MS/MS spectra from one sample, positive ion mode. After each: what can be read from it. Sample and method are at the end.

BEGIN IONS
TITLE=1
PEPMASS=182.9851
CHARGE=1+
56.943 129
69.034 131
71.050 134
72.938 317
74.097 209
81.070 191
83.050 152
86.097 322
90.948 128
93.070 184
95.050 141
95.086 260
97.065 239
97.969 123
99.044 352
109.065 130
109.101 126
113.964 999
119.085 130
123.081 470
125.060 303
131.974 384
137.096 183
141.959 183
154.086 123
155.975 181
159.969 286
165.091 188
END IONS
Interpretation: Likely inorganic or metal-containing ion. A better scan would help confirm this. Observed at 92 s.

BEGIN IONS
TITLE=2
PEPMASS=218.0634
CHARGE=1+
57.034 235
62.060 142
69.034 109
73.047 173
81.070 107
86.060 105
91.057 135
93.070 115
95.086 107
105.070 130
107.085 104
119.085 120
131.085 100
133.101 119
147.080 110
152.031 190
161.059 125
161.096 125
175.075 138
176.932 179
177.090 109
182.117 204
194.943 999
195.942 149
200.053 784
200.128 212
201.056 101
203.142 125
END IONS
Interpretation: The ion is C6H13NNaO6+. Another ion of the same compound would help confirm this. Much of the strong signal is not assigned to this ion. Observed at 92 s.

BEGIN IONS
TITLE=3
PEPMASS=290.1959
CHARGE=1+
57.071 152 C4H9+
62.081 73
69.070 88 C5H9+
74.097 999 C4H12N+
81.070 94 C6H9+
88.076 86 C4H10NO+
93.070 136 C7H9+
95.086 111 C7H11+
97.065 76 C6H9O+
99.044 90 C5H7O2+
107.086 88 C8H11+
109.101 80 C8H13+
119.086 111 C9H11+
121.064 71 C8H9O+
121.101 100
123.044 108 C7H7O2+
123.080 100 C8H11O+
132.102 123 C6H14NO2+
133.102 72
135.080 74 C9H11O+
145.102 77
147.081 76 C10H11O+
149.097 75 C10H13O+
157.101 120 C12H13+
159.080 94 C11H11O+
161.096 81 C11H13O+
187.075 87
191.180 82
END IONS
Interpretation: Tentative composition C14H28NO5+. Observed at 92 s.

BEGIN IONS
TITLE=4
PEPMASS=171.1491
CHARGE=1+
55.055 174 C4H7+
57.034 709 C3H5O+
69.034 72 C4H5O+
72.045 925 C3H6NO+ (loss of C6H13N)
83.086 270 C6H11+ (loss of C3H8N2O)
86.060 71 C4H8NO+ (loss of C5H11N)
87.044 70
89.071 999 C3H9N2O+ (loss of C6H10)
89.940 86
90.904 154
97.028 90
105.054 66
111.044 126
118.065 64
126.055 65
126.091 66 C7H12NO+ (loss of C2H7N)
130.967 115
131.085 125
131.930 198
132.066 108
132.080 180
141.970 125
145.101 62
146.081 411
148.977 231
149.940 299
150.014 81
171.149 790 C9H19N2O+ precursor
END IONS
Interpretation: C9H19N2O+; most likely C9H18N2O as [M+H]+. No structure assigned. Observed at 93 s.

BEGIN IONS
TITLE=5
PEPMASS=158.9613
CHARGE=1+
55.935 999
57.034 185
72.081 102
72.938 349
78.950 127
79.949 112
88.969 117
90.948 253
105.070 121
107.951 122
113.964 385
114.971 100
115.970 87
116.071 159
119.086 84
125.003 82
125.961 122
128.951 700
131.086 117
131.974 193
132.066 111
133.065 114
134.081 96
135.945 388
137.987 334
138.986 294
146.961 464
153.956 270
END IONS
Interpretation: Likely inorganic or metal-containing ion. Observed at 93 s.

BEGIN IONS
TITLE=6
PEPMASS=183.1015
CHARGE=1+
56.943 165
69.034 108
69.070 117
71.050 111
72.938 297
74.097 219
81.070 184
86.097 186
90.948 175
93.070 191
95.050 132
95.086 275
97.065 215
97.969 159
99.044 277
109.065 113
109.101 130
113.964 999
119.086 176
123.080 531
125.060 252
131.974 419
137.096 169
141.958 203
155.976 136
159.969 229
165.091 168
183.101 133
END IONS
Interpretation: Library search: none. No confident formula. Mass differences fit H2O to 165.091, CH2O2 to 137.096, C2H4O2 to 123.080, CH2O2 + H2O to 119.086. Fragments with one fitting formula: 137.096 C9H13O+, 125.060 C7H9O2+, 123.080 C8H11O+, 119.086 C9H11+, 109.101 C8H13+, 109.065 C7H9O+, 99.044 C5H7O2+, 97.065 C6H9O+, 95.086 C7H11+, 81.070 C6H9+, 71.050 C4H7O+, 69.070 C5H9+. Observed at 93 s.

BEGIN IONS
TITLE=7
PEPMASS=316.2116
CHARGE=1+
57.070 116 C4H9+
69.034 45 C4H5O+
69.070 39
74.097 999 C4H12N+
81.070 105 C6H9+
85.065 38
90.977 93
93.070 62 C7H9+
95.086 72 C7H11+
99.044 59 C5H7O2+
102.092 569 C5H12NO+
107.086 53 C8H11+
109.101 58 C8H13+
118.085 48
121.101 40
123.116 127
135.080 41 C9H11O+
149.095 98 C10H13O+
153.092 38
159.115 44
163.111 42 C11H15O+
187.075 38
188.114 50
218.947 138
255.101 37
285.090 44
303.343 40
316.211 106 C16H30NO5+ precursor
END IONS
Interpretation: Tentative composition C16H30NO5+. Observed at 93 s.

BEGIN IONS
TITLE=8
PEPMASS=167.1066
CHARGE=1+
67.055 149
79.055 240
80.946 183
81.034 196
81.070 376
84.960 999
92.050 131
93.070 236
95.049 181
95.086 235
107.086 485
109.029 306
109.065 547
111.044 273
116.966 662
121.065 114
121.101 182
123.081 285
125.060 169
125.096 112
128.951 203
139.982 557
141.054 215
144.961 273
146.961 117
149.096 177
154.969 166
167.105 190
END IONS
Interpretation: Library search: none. No confident formula. Mass differences fit H2O to 149.096, C3H6 to 125.060, C4H8 to 111.044, C2H4O2 to 107.086. Fragments with one fitting formula: 149.096 C10H13O+, 125.096 C8H13O+, 125.060 C7H9O2+, 123.081 C8H11O+, 121.065 C8H9O+, 111.044 C6H7O2+, 109.065 C7H9O+, 109.029 C6H5O2+, 107.086 C8H11+, 95.086 C7H11+, 95.049 C6H7O+, 93.070 C7H9+, 92.050 C6H6N+, 81.070 C6H9+, 79.055 C6H7+. Observed at 94 s.

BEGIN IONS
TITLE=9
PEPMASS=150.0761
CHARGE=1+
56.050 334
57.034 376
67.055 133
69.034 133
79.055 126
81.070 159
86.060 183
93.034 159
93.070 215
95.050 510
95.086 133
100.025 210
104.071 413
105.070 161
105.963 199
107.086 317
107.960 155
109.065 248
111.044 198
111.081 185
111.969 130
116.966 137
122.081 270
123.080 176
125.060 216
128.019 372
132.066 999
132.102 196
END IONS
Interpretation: C5H12NO4+; most likely C5H11NO4 as [M+H]+. No structure assigned. Much of the strong signal is not assigned to this ion. Observed at 94 s.

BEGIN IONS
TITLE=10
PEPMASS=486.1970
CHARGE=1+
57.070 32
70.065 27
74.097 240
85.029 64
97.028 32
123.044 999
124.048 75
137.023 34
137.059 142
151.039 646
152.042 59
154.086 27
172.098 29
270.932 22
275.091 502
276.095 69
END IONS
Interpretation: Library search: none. No confident formula. Fragments with one fitting formula: 123.044 C7H7O2+, 85.029 C4H5O2+, 74.097 C4H12N+. Observed at 95 s.

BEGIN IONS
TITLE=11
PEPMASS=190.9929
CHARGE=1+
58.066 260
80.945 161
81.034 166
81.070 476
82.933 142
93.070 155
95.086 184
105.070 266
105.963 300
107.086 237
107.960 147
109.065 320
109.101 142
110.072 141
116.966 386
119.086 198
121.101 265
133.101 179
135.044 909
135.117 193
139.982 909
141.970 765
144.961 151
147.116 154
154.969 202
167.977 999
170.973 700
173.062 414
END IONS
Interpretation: Likely inorganic or metal-containing ion. Observed at 96 s.

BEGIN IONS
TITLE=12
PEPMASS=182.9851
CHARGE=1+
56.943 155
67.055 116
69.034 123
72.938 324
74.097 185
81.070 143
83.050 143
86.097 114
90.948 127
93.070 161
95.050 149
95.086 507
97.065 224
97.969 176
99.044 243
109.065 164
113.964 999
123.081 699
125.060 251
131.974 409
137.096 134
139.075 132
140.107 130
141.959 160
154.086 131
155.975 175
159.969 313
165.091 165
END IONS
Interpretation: Likely inorganic or metal-containing ion. A better scan would help confirm this. Observed at 97 s.

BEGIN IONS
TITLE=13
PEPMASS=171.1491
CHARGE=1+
55.055 142 C4H7+
57.034 805 C3H5O+
71.050 64 C4H7O+
72.045 957 C3H6NO+ (loss of C6H13N)
75.044 80
83.086 267 C6H11+ (loss of C3H8N2O)
89.071 999 C3H9N2O+ (loss of C6H10)
89.941 112
90.904 144
99.044 79
99.081 64 C6H11O+ (loss of C3H8N2)
105.055 71
107.951 73
111.044 97
118.065 68
122.019 74
130.966 113
131.085 129
131.930 186
132.065 105
132.081 180
141.970 112
146.061 207
146.081 457
148.977 292
149.941 290
150.014 83
171.149 781 C9H19N2O+ precursor
END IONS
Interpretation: C9H19N2O+; most likely C9H18N2O as [M+H]+. No structure assigned. Observed at 98 s.

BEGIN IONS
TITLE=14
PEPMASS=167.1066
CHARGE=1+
67.055 134 C5H7+
79.055 176 C6H7+ (loss of C4H8O2)
80.946 167
81.070 365 C6H9+ (loss of C4H6O2)
84.960 999
92.050 124
93.070 249 C7H9+ (loss of C3H6O2)
95.049 179 C6H7O+ (loss of C4H8O)
95.086 249 C7H11+ (loss of C3H4O2)
107.086 443 C8H11+ (loss of C2H4O2)
109.029 174 C6H5O2+ (loss of C4H10)
109.065 433 C7H9O+ (loss of C3H6O)
111.044 188 C6H7O2+ (loss of C4H8)
111.081 126 C7H11O+ (loss of C3H4O)
116.966 678
121.065 152 C8H9O+ (loss of C2H6O)
121.101 188
123.081 203 C8H11O+ (loss of C2H4O)
125.060 139 C7H9O2+ (loss of C3H6)
125.096 144 C8H13O+ (loss of C2H2O)
128.951 138
139.982 577
141.055 452
144.961 245
149.023 253
149.096 163 C10H13O+ (loss of H2O)
154.969 144
167.105 169 C10H15O2+ precursor
END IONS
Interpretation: C10H15O2+; most likely C10H14O2 as [M+H]+. No structure assigned. Observed at 99 s.

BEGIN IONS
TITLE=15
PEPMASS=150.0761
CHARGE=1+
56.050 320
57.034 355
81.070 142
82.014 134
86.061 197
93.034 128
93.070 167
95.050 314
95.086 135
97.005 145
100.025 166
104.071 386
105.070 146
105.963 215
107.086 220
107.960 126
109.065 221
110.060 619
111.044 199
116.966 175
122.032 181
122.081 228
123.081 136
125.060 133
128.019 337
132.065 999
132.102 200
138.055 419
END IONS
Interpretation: C5H12NO4+; most likely C5H11NO4 as [M+H]+. No structure assigned. Much of the strong signal is not assigned to this ion. Observed at 100 s.

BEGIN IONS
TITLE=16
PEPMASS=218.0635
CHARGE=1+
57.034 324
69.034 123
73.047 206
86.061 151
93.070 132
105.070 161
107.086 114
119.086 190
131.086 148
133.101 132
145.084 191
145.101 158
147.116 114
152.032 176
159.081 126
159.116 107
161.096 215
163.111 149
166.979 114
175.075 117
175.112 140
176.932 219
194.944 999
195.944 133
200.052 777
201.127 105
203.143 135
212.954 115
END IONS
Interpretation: The ion is C6H13NNaO6+. Another ion of the same compound would help confirm this. Much of the strong signal is not assigned to this ion. Observed at 100 s.

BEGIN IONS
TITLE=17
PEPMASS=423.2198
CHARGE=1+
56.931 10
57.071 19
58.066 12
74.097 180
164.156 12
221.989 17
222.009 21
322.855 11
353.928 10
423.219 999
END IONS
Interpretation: The ion is C17H36NaO10+. Another ion of the same compound would help confirm this. Observed at 102 s.

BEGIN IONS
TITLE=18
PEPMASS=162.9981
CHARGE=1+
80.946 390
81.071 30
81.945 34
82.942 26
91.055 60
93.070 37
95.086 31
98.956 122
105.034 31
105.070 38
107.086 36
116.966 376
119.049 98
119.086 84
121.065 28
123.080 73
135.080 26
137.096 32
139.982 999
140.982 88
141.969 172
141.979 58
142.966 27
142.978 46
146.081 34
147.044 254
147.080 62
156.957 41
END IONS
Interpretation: Likely inorganic or metal-containing ion. A better scan would help confirm this. Observed at 103 s.

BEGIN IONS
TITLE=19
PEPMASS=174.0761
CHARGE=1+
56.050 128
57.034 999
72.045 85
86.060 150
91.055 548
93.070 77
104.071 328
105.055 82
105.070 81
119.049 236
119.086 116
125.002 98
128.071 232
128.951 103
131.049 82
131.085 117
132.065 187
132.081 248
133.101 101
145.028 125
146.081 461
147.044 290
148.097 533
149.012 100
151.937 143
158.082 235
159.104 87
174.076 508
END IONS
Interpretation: The ion is C7H12NO4+. Observed at 103 s.

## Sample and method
Source given for the study: environmental samples
Acquired on: Q Exactive HF
Study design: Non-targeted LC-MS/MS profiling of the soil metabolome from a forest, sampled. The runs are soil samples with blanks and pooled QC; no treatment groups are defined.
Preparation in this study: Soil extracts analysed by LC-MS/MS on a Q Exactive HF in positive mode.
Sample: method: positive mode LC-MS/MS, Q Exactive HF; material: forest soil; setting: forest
Data set: Tuebingen Forest Soil Meta-Metabolome
